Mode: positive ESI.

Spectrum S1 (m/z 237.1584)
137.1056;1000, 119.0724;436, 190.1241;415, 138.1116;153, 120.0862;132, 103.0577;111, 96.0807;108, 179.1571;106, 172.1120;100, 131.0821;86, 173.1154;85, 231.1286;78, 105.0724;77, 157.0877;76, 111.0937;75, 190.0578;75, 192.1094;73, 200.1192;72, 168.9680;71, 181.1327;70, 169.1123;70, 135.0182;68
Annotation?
Ion formula probably C13H21N2O2+. A better scan would help confirm this. Much of the strong signal is not assigned to this ion. Observed at 1.2 min.

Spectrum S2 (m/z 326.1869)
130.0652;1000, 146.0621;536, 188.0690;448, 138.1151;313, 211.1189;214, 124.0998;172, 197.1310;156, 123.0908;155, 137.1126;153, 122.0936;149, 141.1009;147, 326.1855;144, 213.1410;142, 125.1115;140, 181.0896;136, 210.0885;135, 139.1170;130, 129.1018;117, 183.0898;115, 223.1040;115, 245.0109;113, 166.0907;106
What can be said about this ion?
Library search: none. No formula scored well. Observed at 1.5 min.

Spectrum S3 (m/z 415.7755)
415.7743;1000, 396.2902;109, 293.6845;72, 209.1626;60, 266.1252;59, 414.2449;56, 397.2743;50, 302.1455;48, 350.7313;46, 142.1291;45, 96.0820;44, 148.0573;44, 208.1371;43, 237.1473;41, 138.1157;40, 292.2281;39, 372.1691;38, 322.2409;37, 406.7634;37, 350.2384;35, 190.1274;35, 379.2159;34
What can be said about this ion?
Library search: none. No formula scored well. Fragments with one fitting formula: 96.0820 C6H10N+. Observed at 3.6 min.

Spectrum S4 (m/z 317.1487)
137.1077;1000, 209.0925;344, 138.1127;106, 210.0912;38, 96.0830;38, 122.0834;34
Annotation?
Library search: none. Formula candidates: C17H21N2O4+ (70% of fragment height). If right, neutral C17H20N2O4, [M+H]+. Under C17H21N2O4+: fragment formulas: 209.0925 C10H13N2O3+, 137.1077 C8H13N2+. Observed at 3.8 min.

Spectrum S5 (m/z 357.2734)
250.2176;1000 C16H28NO+ (loss of C3H9NO3), 268.2247;368, 339.2639;276 C19H35N2O3+ (loss of H2O), 269.2338;229, 120.0644;210 C4H10NO3+, 251.2178;199, 267.2439;168 C16H31N2O+ (loss of C3H6O3), 146.0948;132, 161.1116;108, 109.1000;97 C8H13+, 222.2268;96, 294.2386;93, 165.1072;89, 135.1167;86 C10H15+, 217.1404;84, 226.1784;83, 290.1677;83, 176.0995;77, 205.1917;77 C10H25N2O2+ (loss of C9H12O2), 336.1815;76, 97.1081;75, 205.1224;73
Which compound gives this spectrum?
Ion formula probably C19H37N2O4+. Confidence 0.58. Observed at 3.8 min.

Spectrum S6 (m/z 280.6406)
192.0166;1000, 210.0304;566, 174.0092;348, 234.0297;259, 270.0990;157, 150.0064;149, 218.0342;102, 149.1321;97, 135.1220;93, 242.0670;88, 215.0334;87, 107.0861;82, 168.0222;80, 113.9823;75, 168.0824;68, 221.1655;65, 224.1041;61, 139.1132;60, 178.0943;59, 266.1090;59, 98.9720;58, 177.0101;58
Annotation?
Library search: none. No formula scored well. Observed at 4.2 min.

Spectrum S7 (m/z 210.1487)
166.1232;1000 C10H16NO+ (loss of C2H4O), 123.1059;328, 148.1113;290 C10H14N+ (loss of C2H6O2), 122.0973;212 C8H12N+ (loss of C4H8O2), 96.0819;135 C6H10N+ (loss of C6H10O2), 108.0815;126 C7H10N+ (loss of C5H10O2), 124.1141;97, 121.0860;84, 110.0942;69, 174.9883;67, 137.0539;65, 154.0748;64, 95.0740;61, 167.1190;61, 97.9970;57, 134.0749;57, 146.0974;51 C10H12N+ (loss of C2H8O2), 116.0539;50, 150.0582;50, 194.1205;50, 122.0807;48, 149.1036;47
Which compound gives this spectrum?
Ion C12H20NO2+, likely [M+H]+ of C12H19NO2; structure open. Confidence 0.82. Observed at 4.3 min.

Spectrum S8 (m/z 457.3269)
338.2669;1000 C20H36NO3+ (loss of C4H9NO3), 320.2553;885, 439.3139;368 C24H43N2O5+ (loss of H2O), 457.3267;286 C24H45N2O6+ (precursor), 421.3089;272 C24H41N2O4+ (loss of 2 H2O), 359.3051;197 C23H39N2O+ (loss of CH6O5), 339.2736;192, 321.2626;181 C17H37O5+ (loss of C7H8N2O), 120.0680;180, 250.2115;153, 278.2434;123, 377.3181;122 C23H41N2O2+ (loss of CH4O4), 369.2695;111, 149.1315;102 C11H17+, 352.2441;97, 268.2307;93, 357.2731;81 C19H37N2O4+ (loss of C5H8O2), 136.1110;78 C9H14N+, 422.3048;78, 264.2335;77 C17H30NO+ (loss of C7H15NO5), 206.0008;77, 296.2538;76
Annotation?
Ion formula probably C24H45N2O6+. Confidence 0.60. Observed at 4.7 min.
Candidates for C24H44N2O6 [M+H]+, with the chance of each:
  19% CCCCCCCCCCCC(=O)NC(C(=O)NC(C(=O)O)C(C)O)=C(O)CCCCC
  16% CCCCCCCCCCCCCC(=O)NC(C(=O)NC(C(=O)O)C(C)O)=C(O)CCC
  3% CC(=CC(C)CC(C)CC(C)CC(C)C(C)O)C(=O)NCCC(=O)NC(C(=O)O)C(C)O (in silico)
  62% other

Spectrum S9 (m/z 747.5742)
356.2761;1000, 120.0653;842 C4H10NO3+, 357.2856;246, 102.0573;198, 237.2204;196 C16H29O+, 338.2707;166 C20H36NO3+, 310.2771;120 C19H36NO2+, 374.2930;97 C20H40NO5+, 121.0680;87, 705.9764;71, 238.2156;60 C15H28NO+, 123.1203;57, 199.0245;57 C8H7O6+, 467.1663;57, 357.2501;55, 418.2616;54, 397.2640;51 C28H33N2+, 401.1575;50, 272.1301;49 C16H18NO3+, 311.2731;47 C23H35+, 492.0706;47, 437.1797;46
What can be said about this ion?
Ion formula probably C40H79N2O10+. Another ion of the same compound would help confirm this. Confidence 0.81. Observed at 5.2 min.

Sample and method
Organism or sample type: Bacillus subtilis
Instrument: maXis
This injection: strain: EA-CB0015; genotype: morphotype S
Title: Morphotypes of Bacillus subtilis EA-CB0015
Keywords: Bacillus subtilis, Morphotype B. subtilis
